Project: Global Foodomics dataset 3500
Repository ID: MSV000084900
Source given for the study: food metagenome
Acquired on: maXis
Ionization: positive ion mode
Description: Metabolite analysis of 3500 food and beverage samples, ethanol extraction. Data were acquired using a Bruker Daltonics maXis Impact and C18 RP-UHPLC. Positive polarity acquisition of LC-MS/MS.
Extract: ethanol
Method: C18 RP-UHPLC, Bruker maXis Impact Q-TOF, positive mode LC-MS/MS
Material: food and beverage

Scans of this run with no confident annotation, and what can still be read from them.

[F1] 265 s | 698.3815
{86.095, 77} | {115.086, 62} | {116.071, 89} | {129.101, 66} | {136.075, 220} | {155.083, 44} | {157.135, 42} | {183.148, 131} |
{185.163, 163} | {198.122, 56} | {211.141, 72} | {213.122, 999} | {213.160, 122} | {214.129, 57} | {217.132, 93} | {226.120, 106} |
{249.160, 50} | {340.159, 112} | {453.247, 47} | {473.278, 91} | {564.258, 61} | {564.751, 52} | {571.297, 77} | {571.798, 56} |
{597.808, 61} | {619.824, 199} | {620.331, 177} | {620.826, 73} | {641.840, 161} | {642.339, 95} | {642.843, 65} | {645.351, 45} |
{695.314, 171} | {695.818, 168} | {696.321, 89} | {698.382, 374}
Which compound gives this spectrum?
Losses from the precursor: C6H6 to 620.331. Low-mass fragments fit 115.086 C5H11N2O+.

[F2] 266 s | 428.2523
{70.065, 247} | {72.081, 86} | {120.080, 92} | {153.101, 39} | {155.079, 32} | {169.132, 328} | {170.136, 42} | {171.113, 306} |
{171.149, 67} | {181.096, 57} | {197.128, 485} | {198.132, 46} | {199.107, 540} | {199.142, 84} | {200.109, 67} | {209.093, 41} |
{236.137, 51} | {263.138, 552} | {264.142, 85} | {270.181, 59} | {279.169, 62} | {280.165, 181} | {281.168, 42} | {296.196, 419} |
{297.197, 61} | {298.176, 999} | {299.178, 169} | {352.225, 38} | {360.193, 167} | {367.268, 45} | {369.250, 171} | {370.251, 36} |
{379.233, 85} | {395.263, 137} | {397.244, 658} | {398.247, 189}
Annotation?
Low-mass fragments fit 171.149 C9H19N2O+, 120.080 C8H10N+, 70.065 C4H8N+.

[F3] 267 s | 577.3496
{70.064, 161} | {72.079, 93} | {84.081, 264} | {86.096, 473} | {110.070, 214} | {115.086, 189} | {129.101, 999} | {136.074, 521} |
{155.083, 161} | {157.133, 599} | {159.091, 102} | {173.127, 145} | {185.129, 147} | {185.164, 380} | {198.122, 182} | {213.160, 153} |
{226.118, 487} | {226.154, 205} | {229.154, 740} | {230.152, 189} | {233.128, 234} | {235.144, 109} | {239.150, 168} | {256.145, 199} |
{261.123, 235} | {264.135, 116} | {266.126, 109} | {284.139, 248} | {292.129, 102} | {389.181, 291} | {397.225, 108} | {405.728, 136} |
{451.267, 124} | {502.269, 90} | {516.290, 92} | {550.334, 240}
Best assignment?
Low-mass fragments fit 157.133 C8H17N2O+, 115.086 C5H11N2O+, 110.070 C5H8N3+, 86.096 C5H12N+, 84.081 C5H10N+, 70.064 C4H8N+.

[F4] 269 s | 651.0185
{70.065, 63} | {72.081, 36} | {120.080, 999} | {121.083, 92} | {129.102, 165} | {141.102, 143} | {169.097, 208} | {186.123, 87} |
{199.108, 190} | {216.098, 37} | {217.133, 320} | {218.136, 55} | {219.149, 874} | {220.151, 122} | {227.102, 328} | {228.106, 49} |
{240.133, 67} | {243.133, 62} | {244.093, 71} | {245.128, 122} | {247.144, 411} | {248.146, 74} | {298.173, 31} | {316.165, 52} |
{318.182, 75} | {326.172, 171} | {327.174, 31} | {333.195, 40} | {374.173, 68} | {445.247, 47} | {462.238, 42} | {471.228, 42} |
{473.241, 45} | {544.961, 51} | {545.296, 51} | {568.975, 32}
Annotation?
Low-mass fragments fit 169.097 C8H13N2O2+, 141.102 C7H13N2O+, 120.080 C8H10N+, 70.065 C4H8N+.

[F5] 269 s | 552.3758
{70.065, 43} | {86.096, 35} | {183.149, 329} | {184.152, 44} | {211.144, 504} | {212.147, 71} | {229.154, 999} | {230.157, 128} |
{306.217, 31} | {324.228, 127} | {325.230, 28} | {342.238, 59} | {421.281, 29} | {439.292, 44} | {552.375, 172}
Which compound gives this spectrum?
Likely formula C28H49N5O6 ([M+H]+, ion C28H50N5O6+).

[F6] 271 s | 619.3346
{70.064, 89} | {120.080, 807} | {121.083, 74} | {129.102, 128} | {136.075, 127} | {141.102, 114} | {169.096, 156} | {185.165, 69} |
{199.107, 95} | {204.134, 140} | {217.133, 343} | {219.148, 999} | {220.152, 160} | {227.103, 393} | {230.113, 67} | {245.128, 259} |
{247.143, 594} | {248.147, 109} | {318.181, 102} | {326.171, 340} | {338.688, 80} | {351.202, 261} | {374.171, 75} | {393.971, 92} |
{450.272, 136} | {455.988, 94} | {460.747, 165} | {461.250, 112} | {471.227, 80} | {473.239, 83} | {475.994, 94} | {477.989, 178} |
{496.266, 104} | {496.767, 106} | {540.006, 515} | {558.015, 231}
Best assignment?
Low-mass fragments fit 169.096 C8H13N2O2+, 136.075 C8H10NO+, 120.080 C8H10N+, 70.064 C4H8N+.

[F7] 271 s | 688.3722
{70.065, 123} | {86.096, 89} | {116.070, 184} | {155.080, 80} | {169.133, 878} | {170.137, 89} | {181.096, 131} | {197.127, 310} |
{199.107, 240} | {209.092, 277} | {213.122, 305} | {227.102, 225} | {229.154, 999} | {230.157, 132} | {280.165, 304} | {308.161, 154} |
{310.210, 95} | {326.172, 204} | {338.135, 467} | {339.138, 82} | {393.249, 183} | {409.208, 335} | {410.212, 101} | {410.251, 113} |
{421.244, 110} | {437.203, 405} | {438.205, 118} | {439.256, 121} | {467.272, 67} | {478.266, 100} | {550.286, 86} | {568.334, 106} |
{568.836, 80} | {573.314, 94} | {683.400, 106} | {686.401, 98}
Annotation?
Low-mass fragments fit 169.133 C9H17N2O+, 116.070 C5H10NO2+, 86.096 C5H12N+, 70.065 C4H8N+.

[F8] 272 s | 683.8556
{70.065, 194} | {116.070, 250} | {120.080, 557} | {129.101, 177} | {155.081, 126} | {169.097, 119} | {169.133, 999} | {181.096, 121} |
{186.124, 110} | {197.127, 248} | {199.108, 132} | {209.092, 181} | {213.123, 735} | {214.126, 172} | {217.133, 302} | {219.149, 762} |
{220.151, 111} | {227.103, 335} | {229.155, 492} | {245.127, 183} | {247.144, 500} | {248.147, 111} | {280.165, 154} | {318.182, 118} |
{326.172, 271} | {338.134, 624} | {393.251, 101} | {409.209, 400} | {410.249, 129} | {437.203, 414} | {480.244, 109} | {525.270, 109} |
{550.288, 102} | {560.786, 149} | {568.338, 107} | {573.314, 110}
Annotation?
Low-mass fragments fit 169.133 C9H17N2O+, 155.081 C7H11N2O2+, 120.080 C8H10N+, 116.070 C5H10NO2+, 70.065 C4H8N+.

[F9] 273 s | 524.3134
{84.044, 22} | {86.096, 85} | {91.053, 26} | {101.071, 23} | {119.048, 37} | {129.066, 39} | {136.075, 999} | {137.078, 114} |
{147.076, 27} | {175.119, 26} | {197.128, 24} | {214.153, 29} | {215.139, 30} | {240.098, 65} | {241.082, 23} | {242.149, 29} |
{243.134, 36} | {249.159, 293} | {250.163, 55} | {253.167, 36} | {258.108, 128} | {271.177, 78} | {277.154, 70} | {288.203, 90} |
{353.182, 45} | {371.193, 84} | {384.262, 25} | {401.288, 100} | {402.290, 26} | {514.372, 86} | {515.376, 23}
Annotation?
Low-mass fragments fit 136.075 C8H10NO+, 86.096 C5H12N+.

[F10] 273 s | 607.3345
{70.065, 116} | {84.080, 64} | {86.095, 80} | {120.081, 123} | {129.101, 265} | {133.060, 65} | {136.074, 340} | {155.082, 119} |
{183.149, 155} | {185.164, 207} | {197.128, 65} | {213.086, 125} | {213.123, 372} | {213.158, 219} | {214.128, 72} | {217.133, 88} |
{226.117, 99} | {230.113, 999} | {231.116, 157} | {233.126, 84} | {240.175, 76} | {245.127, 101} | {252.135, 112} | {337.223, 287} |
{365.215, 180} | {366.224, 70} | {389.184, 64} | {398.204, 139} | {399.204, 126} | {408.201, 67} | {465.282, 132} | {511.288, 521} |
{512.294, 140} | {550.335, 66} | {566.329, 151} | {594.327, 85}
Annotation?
Low-mass fragments fit 84.080 C5H10N+, 70.065 C4H8N+.

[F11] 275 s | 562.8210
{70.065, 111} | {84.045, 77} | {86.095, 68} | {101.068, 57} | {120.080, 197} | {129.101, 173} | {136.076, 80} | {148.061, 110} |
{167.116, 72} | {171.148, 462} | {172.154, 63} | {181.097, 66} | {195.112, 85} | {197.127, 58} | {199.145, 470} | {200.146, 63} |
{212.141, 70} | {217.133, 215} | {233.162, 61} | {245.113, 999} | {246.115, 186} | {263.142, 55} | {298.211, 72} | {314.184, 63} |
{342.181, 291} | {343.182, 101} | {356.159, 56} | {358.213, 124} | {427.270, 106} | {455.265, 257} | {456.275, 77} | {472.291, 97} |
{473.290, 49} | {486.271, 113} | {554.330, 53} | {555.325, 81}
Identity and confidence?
Low-mass fragments fit 171.148 C9H19N2O+, 148.061 C6H6N5+, 120.080 C8H10N+, 86.095 C5H12N+, 70.065 C4H8N+.

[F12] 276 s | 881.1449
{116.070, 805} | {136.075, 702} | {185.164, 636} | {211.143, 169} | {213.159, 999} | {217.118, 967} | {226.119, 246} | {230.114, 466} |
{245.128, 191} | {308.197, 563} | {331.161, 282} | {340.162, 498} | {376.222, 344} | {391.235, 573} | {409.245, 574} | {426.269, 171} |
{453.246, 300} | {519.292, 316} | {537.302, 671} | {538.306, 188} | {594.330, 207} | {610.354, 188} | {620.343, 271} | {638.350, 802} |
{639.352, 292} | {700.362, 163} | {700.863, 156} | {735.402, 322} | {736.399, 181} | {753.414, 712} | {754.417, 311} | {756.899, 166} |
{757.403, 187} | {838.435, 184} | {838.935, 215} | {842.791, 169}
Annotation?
Low-mass fragments fit 136.075 C8H10NO+, 116.070 C5H10NO2+.

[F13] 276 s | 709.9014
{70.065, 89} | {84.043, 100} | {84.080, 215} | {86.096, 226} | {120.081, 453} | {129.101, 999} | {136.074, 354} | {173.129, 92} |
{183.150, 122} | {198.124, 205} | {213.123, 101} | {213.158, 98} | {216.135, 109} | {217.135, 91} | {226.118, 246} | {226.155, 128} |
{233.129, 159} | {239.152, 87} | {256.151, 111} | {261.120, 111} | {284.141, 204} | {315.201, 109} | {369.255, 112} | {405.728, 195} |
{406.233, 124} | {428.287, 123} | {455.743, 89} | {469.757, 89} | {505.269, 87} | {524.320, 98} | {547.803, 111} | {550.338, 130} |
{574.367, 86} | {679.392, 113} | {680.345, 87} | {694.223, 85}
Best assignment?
Low-mass fragments fit 120.081 C8H10N+, 86.096 C5H12N+, 84.080 C5H10N+, 84.043 C4H6NO+, 70.065 C4H8N+.

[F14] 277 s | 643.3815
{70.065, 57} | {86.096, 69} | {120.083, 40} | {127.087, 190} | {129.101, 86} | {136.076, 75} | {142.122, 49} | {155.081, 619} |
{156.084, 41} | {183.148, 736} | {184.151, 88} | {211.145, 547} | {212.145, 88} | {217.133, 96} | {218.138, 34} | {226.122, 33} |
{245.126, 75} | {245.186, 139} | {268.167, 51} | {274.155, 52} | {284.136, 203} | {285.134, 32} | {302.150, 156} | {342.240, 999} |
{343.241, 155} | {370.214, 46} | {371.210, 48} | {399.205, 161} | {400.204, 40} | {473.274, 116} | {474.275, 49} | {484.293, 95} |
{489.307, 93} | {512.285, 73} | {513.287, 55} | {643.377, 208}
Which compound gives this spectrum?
Tentatively CCC(C)C(NC(=O)C1CCCN1C(=O)C(Cc1ccccc1)NC(=O)C1CCCN1C(=O)CN)C(=O)NC(CC(C)C)C(=O)O or a related isomer (C33H50N6O7, [M+H]+). Likely class: Polypeptides.
Peak formulas, by exact mass: 70.065 = C4H8N+; 86.096 = C5H12N+; 127.087 = C6H11N2O+; 136.076 = C8H10NO+; 142.122 = C8H16NO+; 155.081 = C7H11N2O2+; 183.148 = C10H19N2O+; 217.133 = C13H17N2O+; 268.167 = C18H22NO+; 473.274 = C25H37N4O5+; 484.293 = C31H38N3O2+; 643.377 = C33H51N6O7+ precursor
Possible structures for C33H50N6O7 [M+H]+ (probability): 9% CCC(C)C(NC(=O)C(NC(=O)C1CCCN1C(=O)C(Cc1ccccc1)NC(=O)C1CCCN1C(=O)CN)C(C)CC)C(=O)O; 3% CCC(C)C(NC(=O)C1CCCN1C(=O)C(Cc1ccccc1)NC(=O)C1CCCN1C(=O)CN)C(=O)NC(CC(C)C)C(=O)O; 88% none of these

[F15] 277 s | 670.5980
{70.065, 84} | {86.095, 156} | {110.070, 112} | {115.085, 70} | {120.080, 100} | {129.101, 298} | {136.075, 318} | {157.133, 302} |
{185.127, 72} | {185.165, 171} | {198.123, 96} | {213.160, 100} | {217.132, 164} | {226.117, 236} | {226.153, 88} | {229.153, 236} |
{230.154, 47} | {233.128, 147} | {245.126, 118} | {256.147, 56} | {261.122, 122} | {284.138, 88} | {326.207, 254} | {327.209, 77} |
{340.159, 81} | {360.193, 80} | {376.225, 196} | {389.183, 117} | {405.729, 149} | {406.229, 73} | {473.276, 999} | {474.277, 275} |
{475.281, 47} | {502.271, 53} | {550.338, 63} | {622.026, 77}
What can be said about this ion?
Ion formula probably C40H80NO6+. The call may need more than this one scan. Some main peaks are unassigned, so the spectrum may be mixed.

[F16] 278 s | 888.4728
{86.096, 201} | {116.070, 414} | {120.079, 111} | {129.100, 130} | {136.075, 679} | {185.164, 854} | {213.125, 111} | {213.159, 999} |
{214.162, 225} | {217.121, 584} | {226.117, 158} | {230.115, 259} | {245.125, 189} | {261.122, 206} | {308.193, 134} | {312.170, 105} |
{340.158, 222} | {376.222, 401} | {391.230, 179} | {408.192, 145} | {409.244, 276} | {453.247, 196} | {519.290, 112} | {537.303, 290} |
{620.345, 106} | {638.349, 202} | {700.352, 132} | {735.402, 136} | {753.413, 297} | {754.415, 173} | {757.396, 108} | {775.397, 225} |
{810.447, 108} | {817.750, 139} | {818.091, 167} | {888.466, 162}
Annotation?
Low-mass fragments fit 136.075 C8H10NO+, 120.079 C8H10N+, 116.070 C5H10NO2+, 86.096 C5H12N+.
